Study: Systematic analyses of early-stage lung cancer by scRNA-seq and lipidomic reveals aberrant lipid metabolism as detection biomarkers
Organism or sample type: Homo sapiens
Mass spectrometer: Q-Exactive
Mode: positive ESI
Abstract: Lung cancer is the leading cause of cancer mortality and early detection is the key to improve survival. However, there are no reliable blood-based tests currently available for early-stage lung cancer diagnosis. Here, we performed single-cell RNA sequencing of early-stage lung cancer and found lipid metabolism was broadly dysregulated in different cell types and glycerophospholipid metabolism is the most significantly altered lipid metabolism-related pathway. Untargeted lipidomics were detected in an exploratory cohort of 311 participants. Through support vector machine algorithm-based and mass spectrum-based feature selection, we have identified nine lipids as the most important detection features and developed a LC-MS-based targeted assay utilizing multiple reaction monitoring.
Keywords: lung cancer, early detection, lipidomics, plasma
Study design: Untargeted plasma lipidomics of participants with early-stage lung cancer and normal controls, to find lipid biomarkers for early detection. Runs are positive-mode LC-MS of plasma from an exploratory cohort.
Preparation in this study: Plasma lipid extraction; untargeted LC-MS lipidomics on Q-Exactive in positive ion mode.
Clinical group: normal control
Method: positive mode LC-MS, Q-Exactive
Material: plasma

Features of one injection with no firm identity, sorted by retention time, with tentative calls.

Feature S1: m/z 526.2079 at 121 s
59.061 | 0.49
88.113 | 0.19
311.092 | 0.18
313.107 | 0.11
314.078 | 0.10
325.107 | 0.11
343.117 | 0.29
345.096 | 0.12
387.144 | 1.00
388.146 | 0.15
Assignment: Low-mass fragments fit 88.113 C5H14N+, 59.061 C2H7N2+. Formula: undetermined. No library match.

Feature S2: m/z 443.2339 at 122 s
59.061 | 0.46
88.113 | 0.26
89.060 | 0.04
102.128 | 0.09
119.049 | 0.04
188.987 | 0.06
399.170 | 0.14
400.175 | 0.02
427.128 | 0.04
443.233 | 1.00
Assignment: Low-mass fragments fit 102.128 C6H16N+, 89.060 C4H9O2+, 88.113 C5H14N+, 59.061 C2H7N2+. Ranked ion formulas (unconfirmed): C28H31N2O3+ 0.08. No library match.

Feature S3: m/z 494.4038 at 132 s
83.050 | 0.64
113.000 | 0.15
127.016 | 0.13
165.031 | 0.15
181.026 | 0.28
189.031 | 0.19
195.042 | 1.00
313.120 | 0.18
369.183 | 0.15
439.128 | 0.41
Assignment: Best ion formula, uncertain: C26H56NO7+. A better scan would help confirm this. Much of the strong signal is not assigned to this ion.

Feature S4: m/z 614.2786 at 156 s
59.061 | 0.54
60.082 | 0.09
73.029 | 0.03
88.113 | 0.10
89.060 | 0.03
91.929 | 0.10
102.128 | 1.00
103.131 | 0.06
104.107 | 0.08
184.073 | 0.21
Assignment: Low-mass fragments fit 104.107 C5H14NO+, 102.128 C6H16N+, 88.113 C5H14N+, 60.082 C3H10N+, 59.061 C2H7N2+. Formula: undetermined. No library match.

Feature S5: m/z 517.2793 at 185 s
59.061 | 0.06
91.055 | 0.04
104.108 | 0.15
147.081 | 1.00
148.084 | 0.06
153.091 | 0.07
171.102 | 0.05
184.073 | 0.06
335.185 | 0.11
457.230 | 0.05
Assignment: Low-mass fragments fit 104.108 C5H14NO+, 59.061 C2H7N2+. Formula: undetermined. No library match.

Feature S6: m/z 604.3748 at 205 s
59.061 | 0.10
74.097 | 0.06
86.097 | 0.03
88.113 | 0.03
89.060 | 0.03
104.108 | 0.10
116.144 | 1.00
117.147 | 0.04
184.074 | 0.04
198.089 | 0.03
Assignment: Low-mass fragments fit 116.144 C7H18N+, 104.108 C5H14NO+, 74.097 C4H12N+, 59.061 C2H7N2+. Formula: undetermined. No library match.

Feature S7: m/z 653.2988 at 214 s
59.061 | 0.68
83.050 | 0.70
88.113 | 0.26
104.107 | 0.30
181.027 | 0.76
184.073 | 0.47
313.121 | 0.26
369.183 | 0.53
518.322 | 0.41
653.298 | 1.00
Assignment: Low-mass fragments fit 104.107 C5H14NO+, 88.113 C5H14N+, 59.061 C2H7N2+. Formula: undetermined. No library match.

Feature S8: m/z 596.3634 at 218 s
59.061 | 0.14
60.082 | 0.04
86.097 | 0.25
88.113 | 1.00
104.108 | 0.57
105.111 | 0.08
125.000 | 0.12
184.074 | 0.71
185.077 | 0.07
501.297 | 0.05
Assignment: Low-mass fragments fit 104.108 C5H14NO+, 88.113 C5H14N+, 86.097 C5H12N+, 59.061 C2H7N2+. Formula: undetermined. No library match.

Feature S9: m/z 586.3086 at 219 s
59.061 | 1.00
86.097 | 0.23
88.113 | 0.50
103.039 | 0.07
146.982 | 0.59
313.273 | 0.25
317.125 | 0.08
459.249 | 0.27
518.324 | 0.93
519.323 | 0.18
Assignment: Low-mass fragments fit 103.039 C4H7O3+, 88.113 C5H14N+, 86.097 C5H12N+, 59.061 C2H7N2+. Formula: undetermined. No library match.

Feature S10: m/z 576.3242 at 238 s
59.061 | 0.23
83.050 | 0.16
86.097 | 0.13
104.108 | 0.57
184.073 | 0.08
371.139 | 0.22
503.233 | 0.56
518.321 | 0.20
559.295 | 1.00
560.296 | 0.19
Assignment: Low-mass fragments fit 104.108 C5H14NO+, 86.097 C5H12N+, 59.061 C2H7N2+. Ranked ion formulas (unconfirmed): C34H43FN3O4+ 0.10. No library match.

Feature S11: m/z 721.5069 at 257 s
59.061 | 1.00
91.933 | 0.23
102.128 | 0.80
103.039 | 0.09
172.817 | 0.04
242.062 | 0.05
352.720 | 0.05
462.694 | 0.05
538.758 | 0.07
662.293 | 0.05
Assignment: Best ion formula, uncertain: C36H74NaO12+. This ion alone may not settle the call. Much of the strong signal is not assigned to this ion.

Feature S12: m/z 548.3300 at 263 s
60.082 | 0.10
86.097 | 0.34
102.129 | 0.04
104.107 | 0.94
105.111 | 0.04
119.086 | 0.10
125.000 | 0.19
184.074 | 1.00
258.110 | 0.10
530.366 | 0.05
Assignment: Low-mass fragments fit 119.086 C9H11+, 104.107 C5H14NO+, 86.097 C5H12N+, 60.082 C3H10N+. Formula: undetermined. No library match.

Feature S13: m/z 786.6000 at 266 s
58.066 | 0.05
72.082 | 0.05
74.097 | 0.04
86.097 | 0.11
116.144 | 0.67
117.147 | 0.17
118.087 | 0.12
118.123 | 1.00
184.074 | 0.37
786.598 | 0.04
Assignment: Ion formula C44H85NO8P+; adduct and structure open. A better scan would help confirm this. (p = 0.93).
Fragment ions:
  786.598: precursor
  118.123: C6H16NO+
  118.087: C5H12NO2+
  116.144: C7H18N+
  86.097: C5H12N+
  74.097: C4H12N+
  72.082: C4H10N+
  58.066: C3H8N+

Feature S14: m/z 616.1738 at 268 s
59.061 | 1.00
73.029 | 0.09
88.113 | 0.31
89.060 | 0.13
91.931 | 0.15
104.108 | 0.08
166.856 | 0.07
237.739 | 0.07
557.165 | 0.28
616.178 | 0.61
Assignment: Low-mass fragments fit 104.108 C5H14NO+, 89.060 C4H9O2+, 88.113 C5H14N+, 73.029 C3H5O2+, 59.061 C2H7N2+. Formula: undetermined. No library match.

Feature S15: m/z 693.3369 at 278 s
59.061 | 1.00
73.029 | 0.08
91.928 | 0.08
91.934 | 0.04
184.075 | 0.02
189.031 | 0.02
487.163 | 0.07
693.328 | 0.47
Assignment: Low-mass fragments fit 73.029 C3H5O2+, 59.061 C2H7N2+. Formula: undetermined. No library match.
